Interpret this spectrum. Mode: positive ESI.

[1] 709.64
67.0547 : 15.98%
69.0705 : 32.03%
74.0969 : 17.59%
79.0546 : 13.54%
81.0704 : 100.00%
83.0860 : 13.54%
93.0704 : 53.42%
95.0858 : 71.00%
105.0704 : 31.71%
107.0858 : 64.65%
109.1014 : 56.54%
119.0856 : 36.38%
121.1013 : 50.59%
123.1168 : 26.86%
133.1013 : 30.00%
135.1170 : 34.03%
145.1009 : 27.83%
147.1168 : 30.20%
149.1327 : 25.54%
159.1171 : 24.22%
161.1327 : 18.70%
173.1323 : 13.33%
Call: Fragments with one fitting formula: 173.1323 C13H17+, 149.1327 C11H17+, 119.0856 C9H11+, 109.1014 C8H13+, 107.0858 C8H11+, 105.0704 C8H9+, 95.0858 C7H11+, 93.0704 C7H9+, 83.0860 C6H11+, 81.0704 C6H9+, 79.0546 C6H7+, 74.0969 C4H12N+, 67.0547 C5H7+. Formula: undetermined. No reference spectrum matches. RT = 9.3 min

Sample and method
Organism or sample type: Euphorbiaceae
Acquired on: Q-Exactive Plus
Preparation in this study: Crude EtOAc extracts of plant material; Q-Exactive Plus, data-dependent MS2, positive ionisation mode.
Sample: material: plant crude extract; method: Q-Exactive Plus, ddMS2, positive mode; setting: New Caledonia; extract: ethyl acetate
Study: New Caledonian Euphorbiaceae part1
